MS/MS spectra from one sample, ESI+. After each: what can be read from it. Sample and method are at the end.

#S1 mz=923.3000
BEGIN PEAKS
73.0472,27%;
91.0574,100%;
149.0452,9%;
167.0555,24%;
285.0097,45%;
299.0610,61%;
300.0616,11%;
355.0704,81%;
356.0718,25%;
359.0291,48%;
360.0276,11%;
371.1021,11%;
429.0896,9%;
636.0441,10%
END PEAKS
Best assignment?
Likely siloxane background ion. Eluted at 6.4 min.

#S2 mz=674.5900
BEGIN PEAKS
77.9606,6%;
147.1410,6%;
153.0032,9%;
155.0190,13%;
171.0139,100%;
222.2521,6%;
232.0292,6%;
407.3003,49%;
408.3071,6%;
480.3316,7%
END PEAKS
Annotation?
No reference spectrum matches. Ranked ion formulas (unconfirmed): C43H80NO2S+ 0.35. Eluted at 6.5 min.

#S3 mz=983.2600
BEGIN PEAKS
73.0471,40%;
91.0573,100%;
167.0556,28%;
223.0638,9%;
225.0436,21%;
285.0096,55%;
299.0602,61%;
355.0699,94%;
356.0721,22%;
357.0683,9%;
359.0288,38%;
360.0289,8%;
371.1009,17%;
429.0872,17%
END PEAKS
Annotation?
Likely siloxane background ion. Eluted at 6.7 min.

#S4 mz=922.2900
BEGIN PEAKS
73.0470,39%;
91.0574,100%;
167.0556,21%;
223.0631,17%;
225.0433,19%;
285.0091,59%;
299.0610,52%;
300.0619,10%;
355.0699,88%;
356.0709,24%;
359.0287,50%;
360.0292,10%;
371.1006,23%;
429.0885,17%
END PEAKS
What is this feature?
Likely siloxane background ion. Eluted at 6.7 min.

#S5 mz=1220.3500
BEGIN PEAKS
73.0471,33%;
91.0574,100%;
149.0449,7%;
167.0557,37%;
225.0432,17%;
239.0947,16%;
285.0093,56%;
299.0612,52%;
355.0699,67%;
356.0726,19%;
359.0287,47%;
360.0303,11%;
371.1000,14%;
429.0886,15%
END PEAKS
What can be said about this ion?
Likely siloxane background ion. Eluted at 6.8 min.

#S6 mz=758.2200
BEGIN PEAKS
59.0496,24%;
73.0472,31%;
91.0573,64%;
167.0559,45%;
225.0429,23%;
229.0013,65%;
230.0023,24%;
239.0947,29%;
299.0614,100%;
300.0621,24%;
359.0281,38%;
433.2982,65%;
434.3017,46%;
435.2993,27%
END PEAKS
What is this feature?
Likely siloxane background ion. A better scan would help confirm this. Eluted at 6.9 min.

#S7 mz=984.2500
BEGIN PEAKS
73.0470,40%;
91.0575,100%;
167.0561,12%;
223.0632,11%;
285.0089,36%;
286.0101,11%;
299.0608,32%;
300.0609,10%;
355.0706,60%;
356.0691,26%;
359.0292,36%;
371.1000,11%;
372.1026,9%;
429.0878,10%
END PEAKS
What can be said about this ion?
Likely siloxane background ion. Eluted at 6.9 min.

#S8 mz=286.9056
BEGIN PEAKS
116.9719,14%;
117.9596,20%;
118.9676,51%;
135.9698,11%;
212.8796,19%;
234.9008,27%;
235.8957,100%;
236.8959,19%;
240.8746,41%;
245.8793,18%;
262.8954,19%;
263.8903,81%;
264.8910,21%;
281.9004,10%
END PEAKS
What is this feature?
Likely inorganic or metal-containing ion. Eluted at 6.9 min.

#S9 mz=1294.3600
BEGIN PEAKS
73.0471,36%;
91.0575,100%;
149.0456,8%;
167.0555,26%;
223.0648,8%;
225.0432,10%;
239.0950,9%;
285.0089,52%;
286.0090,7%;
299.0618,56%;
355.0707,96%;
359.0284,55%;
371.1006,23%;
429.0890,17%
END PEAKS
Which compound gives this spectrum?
Likely siloxane background ion. Eluted at 6.9 min.

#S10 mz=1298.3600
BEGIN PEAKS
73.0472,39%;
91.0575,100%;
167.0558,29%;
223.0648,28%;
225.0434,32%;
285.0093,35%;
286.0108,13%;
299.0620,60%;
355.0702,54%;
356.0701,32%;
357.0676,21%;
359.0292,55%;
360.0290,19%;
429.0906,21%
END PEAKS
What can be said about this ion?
Likely siloxane background ion. Eluted at 7.1 min.

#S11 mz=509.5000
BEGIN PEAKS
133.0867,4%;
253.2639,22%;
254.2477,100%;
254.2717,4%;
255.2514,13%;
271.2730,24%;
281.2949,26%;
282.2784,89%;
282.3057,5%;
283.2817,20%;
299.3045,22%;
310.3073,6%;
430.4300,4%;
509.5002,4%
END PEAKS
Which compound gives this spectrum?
[M+H]+ of C32H64N2O2; probably N-[2-(tetradecanoylamino)ethyl]hexadecanamide, CCCCCCCCCCCCCCCC(=O)NCCNC(=O)CCCCCCCCCCCCC or a near isomer. Eluted at 7.1 min.
Structure candidates for C32H64N2O2 [M+H]+, most likely first: 78% N-[2-(tetradecanoylamino)ethyl]hexadecanamide, CCCCCCCCCCCCCCCC(=O)NCCNC(=O)CCCCCCCCCCCCC; 22% not listed
Peak assignments: 253.2639 C16H33N2+; 254.2477 C16H32NO+; 271.2730 C16H35N2O+; 281.2949 C18H37N2+; 282.2784 C18H36NO+; 299.3045 C18H39N2O+; 509.5002 C32H65N2O2+ precursor

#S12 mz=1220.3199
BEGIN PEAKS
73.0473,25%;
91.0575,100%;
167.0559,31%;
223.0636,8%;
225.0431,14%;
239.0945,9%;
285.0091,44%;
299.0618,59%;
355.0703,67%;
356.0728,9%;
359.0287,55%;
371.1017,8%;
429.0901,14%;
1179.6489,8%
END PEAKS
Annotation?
Likely siloxane background ion. Eluted at 7.2 min.

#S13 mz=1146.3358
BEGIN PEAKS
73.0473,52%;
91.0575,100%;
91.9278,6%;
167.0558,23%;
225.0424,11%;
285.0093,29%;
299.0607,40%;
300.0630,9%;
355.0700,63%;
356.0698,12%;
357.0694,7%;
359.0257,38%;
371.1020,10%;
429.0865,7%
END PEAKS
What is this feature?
Likely siloxane background ion. Eluted at 7.5 min.

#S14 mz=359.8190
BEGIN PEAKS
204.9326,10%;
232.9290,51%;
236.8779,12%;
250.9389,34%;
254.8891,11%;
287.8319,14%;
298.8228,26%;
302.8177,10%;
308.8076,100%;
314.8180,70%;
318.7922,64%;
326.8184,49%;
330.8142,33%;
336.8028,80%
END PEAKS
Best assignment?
Likely inorganic or metal-containing ion. Eluted at 7.8 min.

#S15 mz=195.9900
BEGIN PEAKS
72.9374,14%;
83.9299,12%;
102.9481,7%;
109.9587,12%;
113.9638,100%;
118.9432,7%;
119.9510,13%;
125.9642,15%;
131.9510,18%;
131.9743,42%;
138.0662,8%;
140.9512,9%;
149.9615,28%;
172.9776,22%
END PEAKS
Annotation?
Likely inorganic or metal-containing ion. Eluted at 7.9 min.

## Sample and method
Acquired on: Q Exactive
Run type: blank
Dataset: ONR MouseStudy
Repository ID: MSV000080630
